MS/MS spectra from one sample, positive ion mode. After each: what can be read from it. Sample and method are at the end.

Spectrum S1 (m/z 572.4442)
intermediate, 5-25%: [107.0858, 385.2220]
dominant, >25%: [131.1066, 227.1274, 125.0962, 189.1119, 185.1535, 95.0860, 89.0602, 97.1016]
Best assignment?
Fragments with one fitting formula: 131.1066 C7H15O2+, 125.0962 C8H13O+, 107.0858 C8H11+, 97.1016 C7H13+, 95.0860 C7H11+, 89.0602 C4H9O2+. RT = 295 s

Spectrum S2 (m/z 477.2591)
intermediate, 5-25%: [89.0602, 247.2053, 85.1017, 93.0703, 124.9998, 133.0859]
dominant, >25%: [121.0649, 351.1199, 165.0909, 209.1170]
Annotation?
Candidate ion formulas, none certain: C25H37N2O7+ (score 0.40, explains 92%); C23H42O8P+ (score 0.19, explains 93%). Fragments with one fitting formula: 121.0649 C8H9O+, 93.0703 C7H9+, 89.0602 C4H9O2+, 85.1017 C6H13+. RT = 297 s

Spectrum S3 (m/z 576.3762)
dominant, >25%: [125.0962 [C8H13O+], 189.1120 [C9H17O4+], 227.1275 [C12H19O4+], 97.1016 [C7H13+], 109.1014 [C8H13+], 89.0602 [C4H9O2+], 399.2370 [C21H35O7+], 369.2268 [C20H33O6+], 541.3375 [C29H49O9+ (loss of H2O + NH3)], 107.0859 [C8H11+]]
Best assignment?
Ion formula probably C29H54NO10+. RT = 302 s

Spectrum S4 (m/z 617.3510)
dominant, >25%: [227.1274 [C12H19O4+], 125.0961 [C8H13O+], 189.1119 [C9H17O4+], 97.1015 [C7H13+], 411.2375 [C22H35O7+], 89.0601 [C4H9O2+], 241.1428 [C13H21O4+], 429.2479 [C22H37O8+], 107.0858 [C8H11+], 133.0874]
What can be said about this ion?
Ion formula probably C31H53O12+. RT = 300 s

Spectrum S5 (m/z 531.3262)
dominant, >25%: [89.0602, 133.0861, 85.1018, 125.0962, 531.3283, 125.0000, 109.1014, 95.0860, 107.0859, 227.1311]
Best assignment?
Fragments with one fitting formula: 125.0962 C8H13O+, 109.1014 C8H13+, 107.0859 C8H11+, 95.0860 C7H11+, 89.0602 C4H9O2+, 85.1018 C6H13+. RT = 292 s

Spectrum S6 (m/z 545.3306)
intermediate, 5-25%: [133.0860, 98.9846, 125.0962 [C8H13O+], 124.9999, 107.0858 [C8H11+], 177.1123 [C8H17O4+], 95.0859 [C7H11+], 189.1122 [C9H17O4+]]
dominant, >25%: [545.3306 [C28H49O10+ (precursor)], 89.0602 [C4H9O2+]]
What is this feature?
Ion formula probably C28H49O10+. This ion alone may not settle the call. (p = 0.80). RT = 292 s

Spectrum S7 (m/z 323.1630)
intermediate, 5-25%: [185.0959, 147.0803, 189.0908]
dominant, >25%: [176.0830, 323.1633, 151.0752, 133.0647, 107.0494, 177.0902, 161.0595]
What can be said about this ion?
Candidate ion formulas, none certain: C21H23O3+ (score 0.76, explains 100%). Assuming C21H23O3+: fragments: 189.0908 C12H13O2+, 185.0959 C13H13O+, 177.0902 C11H13O2+, 161.0595 C10H9O2+, 151.0752 C9H11O2+, 147.0803 C10H11O+, 133.0647 C9H9O+, 107.0494 C7H7O+. RT = 298 s

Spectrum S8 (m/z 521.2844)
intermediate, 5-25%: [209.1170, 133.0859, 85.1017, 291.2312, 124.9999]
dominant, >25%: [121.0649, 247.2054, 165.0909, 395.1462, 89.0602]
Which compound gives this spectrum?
Candidate ion formulas, none certain: C25H46O9P+ (score 0.20, explains 100%). Fragments with one fitting formula: 121.0649 C8H9O+, 89.0602 C4H9O2+, 85.1017 C6H13+. RT = 296 s

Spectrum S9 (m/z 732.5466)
minor, <5%: [176.1363, 291.2164 [C15H31O5+], 87.0445]
intermediate, 5-25%: [115.0756 [C6H11O2+], 233.1744 [C12H25O4+], 118.0945, 99.0808 [C6H11O+], 101.0964 [C6H13O+]]
dominant, >25%: [117.0912 [C6H13O2+], 175.1328 [C9H19O3+]]
Best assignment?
[M+NH4]+ of C36H74O13; best candidate, uncertain: PPG (12), CC(O)COC(C)COC(C)COC(C)COC(C)COC(C)COC(C)COC(C)COC(C)COC(C)COC(C)COC(C)CO. (p = 0.69). RT = 299 s.
Structure candidates for C36H74O13 [M+NH4]+, most likely first: PPG (12), CC(O)COC(C)COC(C)COC(C)COC(C)COC(C)COC(C)COC(C)COC(C)COC(C)COC(C)COC(C)CO 0.69; OCCCOCCCOCCCOCCCOCCCOCCCOCCCOCCCOCCCOCCCOCCCOCCCO 0.05; other 0.26

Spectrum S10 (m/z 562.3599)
dominant, >25%: [125.0962 [C8H13O+], 189.1120 [C9H17O4+], 227.1274 [C12H19O4+], 95.0860 [C7H11+], 97.1016 [C7H13+], 385.2213 [C20H33O7+], 527.3201 [C28H47O9+ (loss of H2O + NH3)], 369.2268 [C20H33O6+], 89.0602 [C4H9O2+], 83.0861 [C6H11+]]
What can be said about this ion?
Ion formula probably C28H52NO10+. RT = 295 s

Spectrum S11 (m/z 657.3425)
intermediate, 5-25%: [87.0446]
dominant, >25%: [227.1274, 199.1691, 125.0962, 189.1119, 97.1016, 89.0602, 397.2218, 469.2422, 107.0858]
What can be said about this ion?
Candidate ion formulas, none certain: C40H49O8+ (score 0.67, explains 95%). Top candidate: [M+H]+ of C40H48O8. Assuming C40H49O8+: peaks explained: 397.2218 C21H33O7+, 227.1274 C12H19O4+, 199.1691 C12H23O2+, 189.1119 C9H17O4+, 125.0962 C8H13O+, 107.0858 C8H11+, 97.1016 C7H13+, 87.0446 C4H7O2+. RT = 300 s

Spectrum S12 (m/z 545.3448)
intermediate, 5-25%: [125.0961 [C8H13O+], 98.9845, 124.9999, 95.0859 [C7H11+], 177.1121, 107.0858 [C8H11+]]
dominant, >25%: [89.0602, 133.0860, 85.1017 [C6H13+], 545.3456 [C30H50NaO7+ (precursor)]]
Which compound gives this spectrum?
Ion formula probably C30H50NaO7+. This ion alone may not settle the call. (p = 0.54). RT = 297 s

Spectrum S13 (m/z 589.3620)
intermediate, 5-25%: [203.1278 [C10H19O4+]]
dominant, >25%: [227.1274 [C12H19O4+], 125.0961 [C8H13O+], 189.1118 [C9H17O4+], 97.1015 [C7H13+], 89.0602 [C4H9O2+], 137.0596 [C8H9O2+], 95.0859 [C7H11+], 133.0859, 385.2213 [C20H33O7+]]
What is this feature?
Ion formula probably C30H53O11+. RT = 296 s

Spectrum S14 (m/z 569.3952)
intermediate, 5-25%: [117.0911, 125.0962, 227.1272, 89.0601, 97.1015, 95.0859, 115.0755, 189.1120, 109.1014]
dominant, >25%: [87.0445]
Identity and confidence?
Candidate ion formulas, none certain: C34H53N2O5+ (score 0.33, explains 96%). Fragments with one fitting formula: 125.0962 C8H13O+, 117.0911 C6H13O2+, 115.0755 C6H11O2+, 109.1014 C8H13+, 97.1015 C7H13+, 95.0859 C7H11+, 89.0601 C4H9O2+, 87.0445 C4H7O2+. RT = 294 s

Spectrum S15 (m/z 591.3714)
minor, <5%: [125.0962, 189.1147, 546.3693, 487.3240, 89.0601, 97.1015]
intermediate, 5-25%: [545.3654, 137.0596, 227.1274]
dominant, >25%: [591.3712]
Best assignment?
Losses from the precursor: CH2O2 to 545.3654. Fragments with one fitting formula: 125.0962 C8H13O+, 97.1015 C7H13+, 89.0601 C4H9O2+. RT = 293 s

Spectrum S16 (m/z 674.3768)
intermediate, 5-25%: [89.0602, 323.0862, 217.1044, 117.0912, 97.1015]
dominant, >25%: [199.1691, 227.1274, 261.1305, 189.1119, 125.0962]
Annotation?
Fragments with one fitting formula: 125.0962 C8H13O+, 117.0912 C6H13O2+, 97.1015 C7H13+, 89.0602 C4H9O2+. RT = 299 s

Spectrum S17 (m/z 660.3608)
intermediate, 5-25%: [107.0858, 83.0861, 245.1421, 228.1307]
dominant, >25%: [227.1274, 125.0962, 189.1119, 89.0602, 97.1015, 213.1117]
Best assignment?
Fragments with one fitting formula: 125.0962 C8H13O+, 107.0858 C8H11+, 97.1015 C7H13+, 89.0602 C4H9O2+, 83.0861 C6H11+. RT = 292 s

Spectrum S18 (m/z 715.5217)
minor, <5%: [133.0859, 101.0964 [C6H13O+], 447.3468]
intermediate, 5-25%: [115.0756 [C6H11O2+], 233.1743 [C12H25O4+], 99.0808 [C6H11O+], 118.0944, 89.0602 [C4H9O2+]]
dominant, >25%: [117.0912 [C6H13O2+], 175.1328 [C9H19O3+]]
Best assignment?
[M+H]+ of C36H74O13; best candidate, uncertain: PPG (12), CC(O)COC(C)COC(C)COC(C)COC(C)COC(C)COC(C)COC(C)COC(C)COC(C)COC(C)COC(C)CO. Class: Organooxygen compounds. (p = 0.67). RT = 299 s.
Structure candidates for C36H74O13 [M+H]+, most likely first: PPG (12), CC(O)COC(C)COC(C)COC(C)COC(C)COC(C)COC(C)COC(C)COC(C)COC(C)COC(C)COC(C)CO 0.67; other 0.33

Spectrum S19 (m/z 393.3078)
minor, <5%: [183.1739 [C12H23O+]]
intermediate, 5-25%: [268.2631 [C17H34NO+], 336.3060, 291.2483, 125.0961 [C8H13O+], 269.2664]
dominant, >25%: [393.3083 [C21H42N2NaO3+ (precursor)], 335.3028 [C19H40N2NaO+ (loss of C2H2O2)], 126.0526 [C4H9NNaO2+], 290.2450 [C17H33NNaO+]]
What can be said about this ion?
[M+Na]+ of C21H42N2O3; a weak lead is Myristamidopropyl betaine, CCCCCCCCCCCCCC(=O)NCCC[N+](C)(C)CC(=O)[O-] or something close to it. Class: Carboxylic acids and derivatives. (p = 0.69). RT = 292 s.
Structure candidates for C21H42N2O3 [M+Na]+, most likely first: Myristamidopropyl betaine, CCCCCCCCCCCCCC(=O)NCCC[N+](C)(C)CC(=O)[O-] 0.69; other 0.31

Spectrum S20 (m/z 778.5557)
minor, <5%: [131.0704 [C6H11O3+]]
intermediate, 5-25%: [85.1017 [C6H13+], 177.1121 [C8H17O4+], 87.0446 [C4H7O2+], 117.0912 [C6H13O2+], 227.1273 [C12H19O4+], 215.2002 [C13H27O2+], 125.0961 [C8H13O+]]
dominant, >25%: [89.0602 [C4H9O2+], 133.0859]
What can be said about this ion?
Ion C37H80NO15+, likely [M+NH4]+ of C37H76O15; structure open. A better scan would help confirm this. (p = 0.73). RT = 302 s.
Structure candidates for C37H76O15 [M+NH4]+, most likely first: CCCCCCCCCOCCOCCOCCOCCOCCOCCOCCOCCOCCOCCOCCOCCOCCOCCO 0.27; other 0.73

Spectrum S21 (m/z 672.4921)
intermediate, 5-25%: [97.0651 [C6H9O+], 233.1743 [C12H25O4+], 227.1273 [C12H19O4+], 99.0808 [C6H11O+], 125.0961 [C8H13O+], 101.0964 [C6H13O+], 118.0944]
dominant, >25%: [117.0912 [C6H13O2+], 115.0756 [C6H11O2+], 175.1327 [C9H19O3+]]
Best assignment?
Ion C33H70NO12+, likely [M+NH4]+ of C33H66O12; structure open. A better scan would help confirm this. (p = 0.78). RT = 295 s.
Structure candidates for C33H66O12 [M+NH4]+, most likely first: CC(O)COC(C)COC(C)COC(C)COC(C)COC(C)COC(C)COC(C)COC(C)COC(C)COCC1CO1 (in silico) 0.11; other 0.89

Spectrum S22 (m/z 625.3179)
minor, <5%: [133.0859]
intermediate, 5-25%: [227.1273 [C12H19O4+], 125.0961 [C8H13O+], 438.2170, 189.1119 [C9H17O4+], 97.1015 [C7H13+], 89.0602 [C4H9O2+]]
dominant, >25%: [625.3183 [C30H50NaO12+ (precursor)], 437.2136 [C21H34NaO8+], 211.0938 [C9H16NaO4+]]
What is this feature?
Ion formula probably C30H50NaO12+. RT = 294 s

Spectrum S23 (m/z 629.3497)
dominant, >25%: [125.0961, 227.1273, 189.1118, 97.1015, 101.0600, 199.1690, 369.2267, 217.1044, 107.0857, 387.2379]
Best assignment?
Fragments with one fitting formula: 125.0961 C8H13O+, 107.0857 C8H11+, 101.0600 C5H9O2+, 97.1015 C7H13+. RT = 296 s

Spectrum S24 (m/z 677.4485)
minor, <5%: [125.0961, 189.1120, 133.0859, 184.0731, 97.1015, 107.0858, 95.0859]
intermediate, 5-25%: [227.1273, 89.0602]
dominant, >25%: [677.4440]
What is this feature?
Candidate ion formulas, none certain: C36H61N4O8+ (score 0.09, explains 92%). Fragments with one fitting formula: 125.0961 C8H13O+, 107.0858 C8H11+, 97.1015 C7H13+, 95.0859 C7H11+, 89.0602 C4H9O2+. RT = 295 s

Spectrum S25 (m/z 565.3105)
intermediate, 5-25%: [291.2313 [C19H31O2+], 85.1017 [C6H13+], 231.0624 [C6H16O7P+]]
dominant, >25%: [89.0602 [C4H9O2+], 133.0859, 121.0649 [C8H9O+], 247.2053 [C17H27O+], 165.0909 [C10H13O2+], 124.9998 [C2H6O4P+], 565.3091 [C27H50O10P+ (precursor)]]
Annotation?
Ion C27H50O10P+, likely [M+H]+ of C27H49O10P; structure open. (p = 0.71). RT = 296 s.
Structure candidates for C27H49O10P [M+H]+, most likely first: CCCCCCCCCc1ccc(OCCOCCOCCOCCOCCOCCOP(=O)(O)O)cc1 0.37; CCCCCCCCCc1ccccc1OCCOCCOCCOCCOCCOCCOP(=O)(O)O 0.12; CC(C)CC(C)CC(C)c1ccccc1OCCOCCOCCOCCOCCOCCOP(=O)(O)O 0.04; other 0.47

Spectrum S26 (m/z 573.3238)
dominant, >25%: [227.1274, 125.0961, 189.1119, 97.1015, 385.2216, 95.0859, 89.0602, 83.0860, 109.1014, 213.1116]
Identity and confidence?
Candidate ion formulas, none certain: C29H49O11+ (score 0.49, explains 97%). Fragments with one fitting formula: 125.0961 C8H13O+, 109.1014 C8H13+, 97.1015 C7H13+, 95.0859 C7H11+, 89.0602 C4H9O2+, 83.0860 C6H11+. RT = 299 s

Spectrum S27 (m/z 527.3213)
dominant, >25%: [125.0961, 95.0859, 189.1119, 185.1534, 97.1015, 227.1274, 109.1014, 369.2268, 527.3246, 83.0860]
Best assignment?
Candidate ion formulas, none certain: C28H47O9+ (score 0.80, explains 100%). Assuming C28H47O9+: fragment formulas: 369.2268 C20H33O6+, 227.1274 C12H19O4+, 189.1119 C9H17O4+, 185.1534 C11H21O2+, 125.0961 C8H13O+, 109.1014 C8H13+, 97.1015 C7H13+, 95.0859 C7H11+, 83.0860 C6H11+. RT = 294 s

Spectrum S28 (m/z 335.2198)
minor, <5%: [81.0704 [C6H9+], 294.2476, 195.1252, 93.0713, 107.0858 [C8H11+]]
intermediate, 5-25%: [89.0602, 133.0860, 85.1016 [C6H13+], 95.0860 [C7H11+]]
dominant, >25%: [335.2189 [C18H32NaO4+ (precursor)]]
What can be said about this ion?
Ion formula probably C18H32NaO4+. (p = 0.77). RT = 295 s

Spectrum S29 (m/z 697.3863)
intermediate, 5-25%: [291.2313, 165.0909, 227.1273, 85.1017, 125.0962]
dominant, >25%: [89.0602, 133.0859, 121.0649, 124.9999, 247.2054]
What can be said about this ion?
Fragments with one fitting formula: 125.0962 C8H13O+, 121.0649 C8H9O+, 89.0602 C4H9O2+, 85.1017 C6H13+. RT = 298 s

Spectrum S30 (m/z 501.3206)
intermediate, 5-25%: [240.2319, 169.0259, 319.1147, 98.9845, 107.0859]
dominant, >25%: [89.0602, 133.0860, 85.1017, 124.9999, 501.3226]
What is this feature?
Fragments with one fitting formula: 107.0859 C8H11+, 89.0602 C4H9O2+, 85.1017 C6H13+. RT = 301 s

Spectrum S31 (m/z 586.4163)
minor, <5%: [88.0478, 203.1276 [C10H19O4+], 97.1016 [C7H13+]]
intermediate, 5-25%: [175.1328 [C9H19O3+], 125.0962 [C8H13O+], 227.1273 [C12H19O4+], 189.1119 [C9H17O4+], 217.1045]
dominant, >25%: [87.0446 [C4H7O2+], 117.0912 [C6H13O2+]]
What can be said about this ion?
Ion formula probably C28H60NO11+. (p = 0.59). RT = 292 s

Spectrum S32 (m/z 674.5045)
intermediate, 5-25%: [115.0756 [C6H11O2+], 233.1745 [C12H25O4+], 227.1274 [C12H19O4+], 99.0808 [C6H11O+], 101.0964 [C6H13O+], 118.0945, 125.0961 [C8H13O+], 305.1569]
dominant, >25%: [117.0912 [C6H13O2+], 175.1328 [C9H19O3+]]
What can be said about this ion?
[M+NH4]+ of C33H68O12; best candidate, uncertain: PPG (11), CC(O)COC(C)COC(C)COC(C)COC(C)COC(C)COC(C)COC(C)COC(C)COC(C)COC(C)CO. (p = 0.51). RT = 293 s.
Structure candidates for C33H68O12 [M+NH4]+, most likely first: PPG (11), CC(O)COC(C)COC(C)COC(C)COC(C)COC(C)COC(C)COC(C)COC(C)COC(C)COC(C)CO 0.51; other 0.49

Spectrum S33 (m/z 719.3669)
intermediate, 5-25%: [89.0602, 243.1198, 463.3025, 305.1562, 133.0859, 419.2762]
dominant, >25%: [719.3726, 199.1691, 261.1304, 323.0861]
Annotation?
Fragments with one fitting formula: 89.0602 C4H9O2+. RT = 300 s

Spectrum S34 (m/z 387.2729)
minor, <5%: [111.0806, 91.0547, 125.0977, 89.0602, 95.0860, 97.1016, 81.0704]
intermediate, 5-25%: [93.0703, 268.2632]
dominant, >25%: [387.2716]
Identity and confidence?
Fragments with one fitting formula: 111.0806 C7H11O+, 97.1016 C7H13+, 95.0860 C7H11+, 93.0703 C7H9+, 91.0547 C7H7+, 89.0602 C4H9O2+, 81.0704 C6H9+. RT = 293 s

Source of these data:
Source given for the study: drinking fountain
Instrument: Q Exactive
Preparation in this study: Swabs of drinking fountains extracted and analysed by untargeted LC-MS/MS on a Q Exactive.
Setting: public drinking fountain
Material: drinking fountain swab
Title: Wide MS Course Human Habitat Group 5
Tags: Metabolomics, Meta-metabolimcs
